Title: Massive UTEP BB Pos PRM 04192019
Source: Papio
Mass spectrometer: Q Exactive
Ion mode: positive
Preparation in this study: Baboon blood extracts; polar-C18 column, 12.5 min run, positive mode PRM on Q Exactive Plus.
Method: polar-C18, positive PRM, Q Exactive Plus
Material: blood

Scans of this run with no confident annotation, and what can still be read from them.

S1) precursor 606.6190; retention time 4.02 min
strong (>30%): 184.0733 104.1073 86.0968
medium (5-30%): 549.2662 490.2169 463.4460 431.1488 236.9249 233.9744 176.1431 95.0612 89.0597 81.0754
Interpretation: By mass alone: 104.1073 C5H14NO+, 95.0612 C5H7N2+, 89.0597 C4H9O2+, 86.0968 C5H12N+. Possible markers: 104.1073 (choline), 89.0597 (polyethylene glycol unit).

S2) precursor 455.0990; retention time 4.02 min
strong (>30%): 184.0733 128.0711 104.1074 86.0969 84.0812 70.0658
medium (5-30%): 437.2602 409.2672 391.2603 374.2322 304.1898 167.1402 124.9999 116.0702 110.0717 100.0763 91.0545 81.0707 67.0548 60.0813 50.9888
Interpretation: By mass alone: 116.0702 C5H10NO2+, 104.1074 C5H14NO+, 91.0545 C7H7+, 86.0969 C5H12N+, 84.0812 C5H10N+, 81.0707 C6H9+, 70.0658 C4H8N+, 67.0548 C5H7+, 60.0813 C3H10N+. Possible markers: 104.1074 (choline), 84.0812 (lysine or pipecolate immonium), 70.0658 (proline immonium).

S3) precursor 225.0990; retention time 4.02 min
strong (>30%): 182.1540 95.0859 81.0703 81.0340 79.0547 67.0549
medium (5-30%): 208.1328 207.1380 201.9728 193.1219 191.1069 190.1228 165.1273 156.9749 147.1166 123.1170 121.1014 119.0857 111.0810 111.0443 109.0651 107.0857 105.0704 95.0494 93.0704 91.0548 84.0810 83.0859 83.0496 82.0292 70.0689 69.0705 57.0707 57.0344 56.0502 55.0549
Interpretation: Neutral losses: C2H8NO4P to 84.0810. By mass alone: 121.1014 C9H13+, 119.0857 C9H11+, 107.0857 C8H11+, 105.0704 C8H9+, 95.0859 C7H11+, 93.0704 C7H9+, 91.0548 C7H7+, 84.0810 C5H10N+, 83.0859 C6H11+, 82.0292 C4H4NO+, 81.0703 C6H9+, 79.0547 C6H7+, 69.0705 C5H9+, 67.0549 C5H7+, 57.0707 C4H9+, 57.0344 C3H5O+, 56.0502 C3H6N+, 55.0549 C4H7+. Possible markers: 91.0548 (benzyl or tropylium).
